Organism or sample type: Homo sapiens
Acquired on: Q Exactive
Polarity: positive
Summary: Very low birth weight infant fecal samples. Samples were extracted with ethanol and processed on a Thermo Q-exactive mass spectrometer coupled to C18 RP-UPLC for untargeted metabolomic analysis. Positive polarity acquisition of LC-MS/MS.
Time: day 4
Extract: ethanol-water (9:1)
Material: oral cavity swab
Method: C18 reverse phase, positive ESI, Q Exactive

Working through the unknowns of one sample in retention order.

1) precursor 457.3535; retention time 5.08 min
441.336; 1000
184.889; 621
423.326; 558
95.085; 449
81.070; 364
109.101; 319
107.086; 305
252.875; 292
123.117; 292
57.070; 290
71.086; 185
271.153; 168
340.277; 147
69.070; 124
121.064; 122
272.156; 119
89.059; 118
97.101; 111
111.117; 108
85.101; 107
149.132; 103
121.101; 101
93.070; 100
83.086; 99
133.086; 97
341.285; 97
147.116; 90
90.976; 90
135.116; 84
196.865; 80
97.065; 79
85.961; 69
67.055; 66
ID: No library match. No formula scored well. Fragments with one fitting formula: 149.132 C11H17+, 147.116 C11H15+, 135.116 C10H15+, 123.117 C9H15+, 121.101 C9H13+, 111.117 C8H15+, 109.101 C8H13+, 107.086 C8H11+, 97.101 C7H13+, 95.085 C7H11+, 93.070 C7H9+, 89.059 C4H9O2+, 85.101 C6H13+, 83.086 C6H11+, 81.070 C6H9+, 71.086 C5H11+, 69.070 C5H9+, 67.055 C5H7+, 57.070 C4H9+.

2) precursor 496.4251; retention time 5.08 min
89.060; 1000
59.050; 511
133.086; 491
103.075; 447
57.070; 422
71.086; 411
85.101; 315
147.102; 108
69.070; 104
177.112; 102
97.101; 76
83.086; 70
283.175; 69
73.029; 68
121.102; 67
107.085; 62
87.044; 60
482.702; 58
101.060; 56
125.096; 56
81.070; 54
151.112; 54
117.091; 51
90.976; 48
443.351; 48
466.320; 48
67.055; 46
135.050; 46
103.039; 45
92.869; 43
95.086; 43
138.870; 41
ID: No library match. No formula scored well. Fragments with one fitting formula: 151.112 C10H15O+, 147.102 C7H15O3+, 125.096 C8H13O+, 121.102 C9H13+, 107.085 C8H11+, 97.101 C7H13+, 89.060 C4H9O2+, 87.044 C4H7O2+, 85.101 C6H13+, 83.086 C6H11+, 81.070 C6H9+, 73.029 C3H5O2+, 71.086 C5H11+, 69.070 C5H9+, 59.050 C3H7O+, 57.070 C4H9+.

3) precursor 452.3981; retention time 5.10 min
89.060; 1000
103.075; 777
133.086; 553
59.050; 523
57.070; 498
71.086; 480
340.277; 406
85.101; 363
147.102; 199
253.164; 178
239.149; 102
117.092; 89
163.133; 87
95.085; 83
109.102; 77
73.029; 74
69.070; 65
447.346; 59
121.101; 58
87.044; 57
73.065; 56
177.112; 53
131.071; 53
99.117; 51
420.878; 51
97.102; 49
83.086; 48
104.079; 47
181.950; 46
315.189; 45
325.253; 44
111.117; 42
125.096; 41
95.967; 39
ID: Tentative composition C24H54NO6+.
Peak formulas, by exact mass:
- 253.164 = C11H25O6+ (C13H29N lost)
- 239.149 = C10H23O6+
- 163.133 = C8H19O3+
- 147.102 = C7H15O3+
- 131.071 = C6H11O3+
- 125.096 = C8H13O+
- 121.101 = C9H13+
- 117.092 = C6H13O2+
- 111.117 = C8H15+
- 109.102 = C8H13+
- 103.075 = C5H11O2+
- 99.117 = C7H15+
- 97.102 = C7H13+
- 95.085 = C7H11+
- 87.044 = C4H7O2+
- 85.101 = C6H13+
- 83.086 = C6H11+
- 73.065 = C4H9O+
- 73.029 = C3H5O2+
- 71.086 = C5H11+
- 69.070 = C5H9+
- 59.050 = C3H7O+
- 57.070 = C4H9+
Chance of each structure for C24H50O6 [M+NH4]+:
- CCCCCCCCCCCCCOCCOCCOCCOCCOCCOC: 26%
- CCCCCCCCCCCCCCOCCOCCOCCOCCOCCO: 5%
- other: 69%
